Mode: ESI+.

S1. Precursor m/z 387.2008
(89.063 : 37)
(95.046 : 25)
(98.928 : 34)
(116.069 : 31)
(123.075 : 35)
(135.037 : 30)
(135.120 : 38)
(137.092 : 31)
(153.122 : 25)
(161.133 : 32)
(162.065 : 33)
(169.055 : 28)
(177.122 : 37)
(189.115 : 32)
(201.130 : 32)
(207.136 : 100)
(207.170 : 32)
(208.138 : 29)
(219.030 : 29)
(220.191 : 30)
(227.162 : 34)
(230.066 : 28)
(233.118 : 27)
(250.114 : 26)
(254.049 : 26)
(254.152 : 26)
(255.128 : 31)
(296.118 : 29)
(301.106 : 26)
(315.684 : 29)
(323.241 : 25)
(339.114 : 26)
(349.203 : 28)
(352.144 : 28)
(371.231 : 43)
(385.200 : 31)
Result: Mass differences fit C6H12O6 to 207.136. Low-mass fragments fit 161.133 C12H17+. Eluted at 2.7 min.

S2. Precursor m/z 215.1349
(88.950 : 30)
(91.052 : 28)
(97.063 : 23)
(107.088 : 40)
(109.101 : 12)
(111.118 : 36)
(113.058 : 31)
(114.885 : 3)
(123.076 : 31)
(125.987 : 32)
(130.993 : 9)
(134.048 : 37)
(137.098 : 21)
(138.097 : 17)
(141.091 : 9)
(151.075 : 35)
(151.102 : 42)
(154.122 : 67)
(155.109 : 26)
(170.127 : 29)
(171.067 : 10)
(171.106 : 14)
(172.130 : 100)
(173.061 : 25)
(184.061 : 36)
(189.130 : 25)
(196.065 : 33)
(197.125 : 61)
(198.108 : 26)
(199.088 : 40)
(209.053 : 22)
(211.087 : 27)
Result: Mass differences fit NH3 to 198.108, H2O to 197.125, HNCO to 172.130. Eluted at 2.8 min.

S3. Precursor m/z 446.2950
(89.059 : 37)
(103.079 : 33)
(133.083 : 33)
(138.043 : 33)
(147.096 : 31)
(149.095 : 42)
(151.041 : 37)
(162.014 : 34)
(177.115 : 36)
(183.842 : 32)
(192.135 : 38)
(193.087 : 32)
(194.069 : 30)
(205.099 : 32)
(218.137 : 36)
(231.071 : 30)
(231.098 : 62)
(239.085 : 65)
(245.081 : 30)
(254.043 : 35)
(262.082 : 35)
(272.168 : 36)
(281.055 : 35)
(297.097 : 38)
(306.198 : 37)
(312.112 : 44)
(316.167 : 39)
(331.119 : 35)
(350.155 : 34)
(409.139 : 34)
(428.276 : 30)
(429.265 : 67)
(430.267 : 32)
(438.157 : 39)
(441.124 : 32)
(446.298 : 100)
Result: Best ion formula, uncertain: C19H44NO10+. Much of the strong signal is not assigned to this ion. Eluted at 3.1 min.

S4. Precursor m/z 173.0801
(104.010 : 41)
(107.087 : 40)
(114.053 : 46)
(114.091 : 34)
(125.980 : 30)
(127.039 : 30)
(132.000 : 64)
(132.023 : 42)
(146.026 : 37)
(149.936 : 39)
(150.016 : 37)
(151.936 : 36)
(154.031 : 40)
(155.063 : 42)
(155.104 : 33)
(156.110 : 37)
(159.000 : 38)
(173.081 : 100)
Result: Best ion formula, uncertain: C8H13O4+. The call may need more than this one scan. Much of the strong signal is not assigned to this ion. Eluted at 1.8 min.

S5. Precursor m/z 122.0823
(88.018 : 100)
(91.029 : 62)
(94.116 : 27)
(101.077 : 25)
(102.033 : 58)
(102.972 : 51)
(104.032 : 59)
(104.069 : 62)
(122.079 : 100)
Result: Not annotated. Eluted at 2.1 min.

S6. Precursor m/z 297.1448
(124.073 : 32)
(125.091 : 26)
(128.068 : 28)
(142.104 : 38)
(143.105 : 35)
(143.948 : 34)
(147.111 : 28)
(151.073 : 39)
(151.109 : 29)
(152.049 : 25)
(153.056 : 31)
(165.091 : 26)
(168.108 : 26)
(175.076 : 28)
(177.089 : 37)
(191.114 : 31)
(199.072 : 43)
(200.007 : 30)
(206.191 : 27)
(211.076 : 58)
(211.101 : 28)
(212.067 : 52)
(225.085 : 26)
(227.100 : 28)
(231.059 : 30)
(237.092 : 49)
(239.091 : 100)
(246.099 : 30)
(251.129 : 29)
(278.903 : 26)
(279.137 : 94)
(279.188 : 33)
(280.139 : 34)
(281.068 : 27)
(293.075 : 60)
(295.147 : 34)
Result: [M+H]+ of C15H16N6O, probably N#CCc1c(C#N)c(N)nc(N2CCCC(CO)C2)c1C#N. Eluted at 3.1 min.

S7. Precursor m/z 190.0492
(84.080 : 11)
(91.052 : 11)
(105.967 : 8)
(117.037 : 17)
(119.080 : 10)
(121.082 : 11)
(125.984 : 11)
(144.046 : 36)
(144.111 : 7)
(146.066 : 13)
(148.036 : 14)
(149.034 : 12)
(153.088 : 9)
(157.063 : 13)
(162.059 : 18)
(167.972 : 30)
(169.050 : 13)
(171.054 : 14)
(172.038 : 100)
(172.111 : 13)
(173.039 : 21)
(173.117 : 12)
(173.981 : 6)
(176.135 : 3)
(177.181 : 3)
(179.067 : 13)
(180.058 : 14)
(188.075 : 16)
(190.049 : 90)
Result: C10H8NO3+; most likely C10H7NO3 as [M+H]+. No structure assigned. Much of the strong signal is not assigned to this ion. Eluted at 3.1 min.

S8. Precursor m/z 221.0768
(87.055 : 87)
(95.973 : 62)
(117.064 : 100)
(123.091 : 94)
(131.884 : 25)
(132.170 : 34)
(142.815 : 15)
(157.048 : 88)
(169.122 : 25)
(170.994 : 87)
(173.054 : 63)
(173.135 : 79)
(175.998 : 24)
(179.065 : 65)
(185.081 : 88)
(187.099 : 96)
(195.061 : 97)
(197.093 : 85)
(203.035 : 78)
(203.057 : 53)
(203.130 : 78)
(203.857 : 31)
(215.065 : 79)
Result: Low-mass fragments fit 117.064 C4H9N2O2+, 87.055 C3H7N2O+. Eluted at 2.5 min.

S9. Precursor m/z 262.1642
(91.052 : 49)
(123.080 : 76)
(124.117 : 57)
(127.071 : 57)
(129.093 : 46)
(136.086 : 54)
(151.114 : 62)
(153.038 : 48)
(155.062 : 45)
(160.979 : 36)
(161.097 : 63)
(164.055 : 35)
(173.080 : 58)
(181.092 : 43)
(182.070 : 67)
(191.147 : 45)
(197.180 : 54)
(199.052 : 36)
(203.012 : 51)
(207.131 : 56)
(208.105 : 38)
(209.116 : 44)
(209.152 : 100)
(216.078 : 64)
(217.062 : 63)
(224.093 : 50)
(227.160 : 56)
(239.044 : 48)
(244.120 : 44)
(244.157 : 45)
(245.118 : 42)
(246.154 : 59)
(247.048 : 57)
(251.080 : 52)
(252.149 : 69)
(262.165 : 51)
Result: Best ion formula, uncertain: C12H24NO5+. The call may need more than this one scan. Much of the strong signal is not assigned to this ion. Eluted at 2.9 min.

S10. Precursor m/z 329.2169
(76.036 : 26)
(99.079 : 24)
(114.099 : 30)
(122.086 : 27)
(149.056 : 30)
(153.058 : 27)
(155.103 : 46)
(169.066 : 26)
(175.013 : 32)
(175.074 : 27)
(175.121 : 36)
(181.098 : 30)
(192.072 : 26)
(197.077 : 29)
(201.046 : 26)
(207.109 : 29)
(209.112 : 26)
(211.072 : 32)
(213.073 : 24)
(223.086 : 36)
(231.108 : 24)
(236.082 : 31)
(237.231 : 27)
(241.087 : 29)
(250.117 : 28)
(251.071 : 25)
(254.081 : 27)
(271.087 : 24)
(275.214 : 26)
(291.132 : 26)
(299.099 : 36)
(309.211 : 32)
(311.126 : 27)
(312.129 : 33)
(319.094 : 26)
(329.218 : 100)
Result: Best ion formula, uncertain: C15H29N4O4+. The call may need more than this one scan. Much of the strong signal is not assigned to this ion. Eluted at 3.1 min.

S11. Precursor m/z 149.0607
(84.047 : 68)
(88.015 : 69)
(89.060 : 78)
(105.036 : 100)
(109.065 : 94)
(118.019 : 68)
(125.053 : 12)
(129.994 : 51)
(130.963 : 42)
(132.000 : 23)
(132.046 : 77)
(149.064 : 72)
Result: Mass differences fit CH5N to 118.019. Low-mass fragments fit 109.065 C7H9O+. Eluted at 1.4 min.

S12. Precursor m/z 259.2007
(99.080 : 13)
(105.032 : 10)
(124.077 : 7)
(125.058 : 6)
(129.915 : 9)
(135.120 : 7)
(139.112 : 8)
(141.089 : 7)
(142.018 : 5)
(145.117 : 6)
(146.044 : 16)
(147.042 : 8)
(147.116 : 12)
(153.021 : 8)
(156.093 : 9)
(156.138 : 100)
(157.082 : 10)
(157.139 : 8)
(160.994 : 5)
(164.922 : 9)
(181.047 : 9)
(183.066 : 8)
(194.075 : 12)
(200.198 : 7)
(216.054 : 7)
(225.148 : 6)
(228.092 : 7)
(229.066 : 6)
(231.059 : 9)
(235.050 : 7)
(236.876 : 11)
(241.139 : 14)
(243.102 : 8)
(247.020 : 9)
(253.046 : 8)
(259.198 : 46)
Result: Low-mass fragments fit 139.112 C9H15O+. Candidate ion formulas, none certain: C13H27N2O3+ (33% of fragment height). Eluted at 2.5 min.

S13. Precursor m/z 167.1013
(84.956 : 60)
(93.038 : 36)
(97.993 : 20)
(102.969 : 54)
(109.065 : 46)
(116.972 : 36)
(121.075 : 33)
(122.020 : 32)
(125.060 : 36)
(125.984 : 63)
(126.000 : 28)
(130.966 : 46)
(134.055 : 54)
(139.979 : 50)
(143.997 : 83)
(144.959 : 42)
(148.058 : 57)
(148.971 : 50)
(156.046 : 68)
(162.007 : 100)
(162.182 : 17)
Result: No annotation. Eluted at 2.4 min.

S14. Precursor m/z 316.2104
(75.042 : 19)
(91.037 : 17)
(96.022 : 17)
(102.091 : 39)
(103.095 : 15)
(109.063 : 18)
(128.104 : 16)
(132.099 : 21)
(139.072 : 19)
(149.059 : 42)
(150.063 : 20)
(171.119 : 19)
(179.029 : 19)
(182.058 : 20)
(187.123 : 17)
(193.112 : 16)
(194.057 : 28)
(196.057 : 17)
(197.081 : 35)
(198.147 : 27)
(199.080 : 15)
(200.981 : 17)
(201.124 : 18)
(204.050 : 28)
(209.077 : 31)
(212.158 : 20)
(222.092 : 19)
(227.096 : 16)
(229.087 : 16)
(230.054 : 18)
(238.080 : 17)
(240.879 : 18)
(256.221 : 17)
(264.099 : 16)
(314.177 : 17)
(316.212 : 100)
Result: Best ion formula, uncertain: C16H30NO5+. Much of the strong signal is not assigned to this ion. Eluted at 2.6 min.

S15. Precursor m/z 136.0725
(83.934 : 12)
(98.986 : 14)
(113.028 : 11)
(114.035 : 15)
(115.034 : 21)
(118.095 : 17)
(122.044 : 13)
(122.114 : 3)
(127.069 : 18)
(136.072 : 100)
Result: Best ion formula, uncertain: C6H11NNaO+. A better scan would help confirm this. Eluted at 1.5 min.

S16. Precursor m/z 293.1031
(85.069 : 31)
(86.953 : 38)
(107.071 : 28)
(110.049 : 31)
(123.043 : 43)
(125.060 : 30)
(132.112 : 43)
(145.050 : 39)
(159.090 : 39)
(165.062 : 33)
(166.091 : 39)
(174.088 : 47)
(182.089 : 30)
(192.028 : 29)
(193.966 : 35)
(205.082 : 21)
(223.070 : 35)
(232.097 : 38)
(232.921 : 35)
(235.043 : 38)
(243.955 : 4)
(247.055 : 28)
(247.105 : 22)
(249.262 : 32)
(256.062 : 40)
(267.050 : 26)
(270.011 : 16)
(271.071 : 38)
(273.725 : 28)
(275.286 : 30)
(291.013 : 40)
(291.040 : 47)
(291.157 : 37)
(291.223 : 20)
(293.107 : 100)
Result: Low-mass fragments fit 132.112 C5H14N3O+, 125.060 C7H9O2+. Eluted at 1.9 min.

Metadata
Species: Homo sapiens
Acquired on: maXis
Sample metadata: method: C18 reverse phase, ESI positive, maXis Impact HD; clinical group: healthy; material: skin swab, ring finger; extract: ethanol-water (1:1)
Project: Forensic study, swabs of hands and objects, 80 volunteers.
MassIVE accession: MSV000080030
